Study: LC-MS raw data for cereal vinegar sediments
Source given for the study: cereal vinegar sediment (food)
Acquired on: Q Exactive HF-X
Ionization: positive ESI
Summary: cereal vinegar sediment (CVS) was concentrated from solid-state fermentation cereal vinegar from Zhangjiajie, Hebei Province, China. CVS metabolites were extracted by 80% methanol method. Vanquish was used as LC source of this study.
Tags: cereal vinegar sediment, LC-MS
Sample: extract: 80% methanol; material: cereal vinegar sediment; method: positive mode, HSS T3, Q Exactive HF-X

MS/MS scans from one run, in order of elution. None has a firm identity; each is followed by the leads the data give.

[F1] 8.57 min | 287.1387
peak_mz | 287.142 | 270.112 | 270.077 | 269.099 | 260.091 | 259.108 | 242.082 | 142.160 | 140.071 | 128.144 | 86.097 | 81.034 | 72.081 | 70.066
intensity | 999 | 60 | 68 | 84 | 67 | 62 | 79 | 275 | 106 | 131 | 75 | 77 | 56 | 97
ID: C16H19N2O3+; most likely C16H18N2O3 as [M+H]+. No structure assigned.
Peak formulas, by exact mass: 287.142: precursor; 259.108: C14H15N2O3+ (loss of C2H4); 242.082: C14H12NO3+ (loss of C2H7N); 140.071: C7H10NO2+ (loss of C9H9NO); 86.097: C5H12N+; 81.034: C5H5O+; 72.081: C4H10N+; 70.066: C4H8N+

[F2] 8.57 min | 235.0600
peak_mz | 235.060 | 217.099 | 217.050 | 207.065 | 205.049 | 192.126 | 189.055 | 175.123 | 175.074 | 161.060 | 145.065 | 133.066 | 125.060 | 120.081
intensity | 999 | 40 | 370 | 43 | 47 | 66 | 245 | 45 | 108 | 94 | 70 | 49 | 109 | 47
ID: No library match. Ranked ion formulas (unconfirmed): C12H11O5+ (47% of fragment height). If right, neutral C12H10O5, [M+H]+. If C12H11O5+: assigned ions: 217.050 C12H9O4+, 189.055 C11H9O3+, 161.060 C10H9O2+, 145.065 C10H9O+, 133.066 C9H9O+. Precursor loses H2O to 217.050, CH2O to 205.049, CH2O2 to 189.055, C2H2O3 to 161.060.

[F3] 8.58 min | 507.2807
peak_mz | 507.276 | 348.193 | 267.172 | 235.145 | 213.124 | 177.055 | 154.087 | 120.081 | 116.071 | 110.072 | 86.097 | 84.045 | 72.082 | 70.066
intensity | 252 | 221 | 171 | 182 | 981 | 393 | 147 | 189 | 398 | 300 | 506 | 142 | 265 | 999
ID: Best ion formula, uncertain: C25H39N4O7+. The call may need more than this one scan.
Peak formulas, by exact mass: 348.193: C18H26N3O4+ (loss of C7H13NO3); 267.172: C14H23N2O3+; 235.145: C13H19N2O2+; 213.124: C10H17N2O3+; 177.055: C10H9O3+; 154.087: C8H12NO2+; 120.081: C8H10N+; 116.071: C5H10NO2+; 110.072: C5H8N3+; 86.097: C5H12N+; 84.045: C4H6NO+; 72.082: C4H10N+; 70.066: C4H8N+

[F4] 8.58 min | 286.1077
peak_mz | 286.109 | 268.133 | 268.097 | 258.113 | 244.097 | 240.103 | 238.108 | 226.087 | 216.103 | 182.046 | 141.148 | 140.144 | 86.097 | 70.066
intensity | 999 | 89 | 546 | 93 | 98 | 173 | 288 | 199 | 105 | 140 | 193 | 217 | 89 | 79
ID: C16H16NO4+; most likely C16H15NO4 as [M+H]+. No structure assigned.

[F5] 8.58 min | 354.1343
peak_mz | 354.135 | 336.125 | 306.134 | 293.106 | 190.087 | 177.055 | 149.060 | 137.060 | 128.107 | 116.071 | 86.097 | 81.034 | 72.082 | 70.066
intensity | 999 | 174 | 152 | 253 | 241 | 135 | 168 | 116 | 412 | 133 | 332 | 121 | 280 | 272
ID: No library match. Ranked ion formulas (unconfirmed): C20H20NO5+ (74% of fragment height). If C20H20NO5+: peaks explained: 336.125 C20H18NO4+, 190.087 C11H12NO2+, 177.055 C10H9O3+, 149.060 C9H9O2+, 137.060 C8H9O2+, 116.071 C5H10NO2+, 86.097 C5H12N+, 81.034 C5H5O+, 72.082 C4H10N+, 70.066 C4H8N+. Precursor loses H2O to 336.125.

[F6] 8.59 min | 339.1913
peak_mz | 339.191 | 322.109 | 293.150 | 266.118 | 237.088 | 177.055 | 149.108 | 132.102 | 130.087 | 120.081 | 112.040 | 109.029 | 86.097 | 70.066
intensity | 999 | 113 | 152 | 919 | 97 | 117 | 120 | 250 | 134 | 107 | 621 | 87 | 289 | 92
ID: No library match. Ranked ion formulas (unconfirmed): C17H27N2O5+ (76% of fragment height). If right, neutral C17H26N2O5, [M+H]+. If C17H27N2O5+: fragment formulas: 293.150 C15H21N2O4+, 237.088 C11H13N2O4+, 177.055 C10H9O3+, 149.108 C9H13N2+, 132.102 C6H14NO2+, 130.087 C6H12NO2+, 120.081 C8H10N+, 112.040 C5H6NO2+, 109.029 C6H5O2+, 86.097 C5H12N+, 70.066 C4H8N+. Precursor loses C2H6O to 293.150.

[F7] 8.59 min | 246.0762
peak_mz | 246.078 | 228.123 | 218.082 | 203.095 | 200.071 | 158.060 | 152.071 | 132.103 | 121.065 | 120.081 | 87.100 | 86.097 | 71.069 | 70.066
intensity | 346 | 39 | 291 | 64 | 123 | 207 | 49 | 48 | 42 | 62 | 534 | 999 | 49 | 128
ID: Best ion formula, uncertain: C13H12NO4+.

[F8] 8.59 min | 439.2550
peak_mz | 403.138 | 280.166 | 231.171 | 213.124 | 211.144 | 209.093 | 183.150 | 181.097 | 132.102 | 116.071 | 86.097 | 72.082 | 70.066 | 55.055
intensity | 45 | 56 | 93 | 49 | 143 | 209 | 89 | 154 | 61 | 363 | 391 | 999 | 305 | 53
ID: C21H35N4O6+; most likely C21H34N4O6 as [M+H]+. No structure assigned. A better scan would help confirm this.
Peak formulas, by exact mass: 280.166: C14H22N3O3+ (loss of C7H13NO3); 231.171: C11H23N2O3+; 213.124: C10H17N2O3+; 211.144: C11H19N2O2+; 209.093: C10H13N2O3+; 183.150: C10H19N2O+; 181.097: C9H13N2O2+; 132.102: C6H14NO2+; 116.071: C5H10NO2+; 86.097: C5H12N+; 72.082: C4H10N+; 70.066: C4H8N+; 55.055: C4H7+
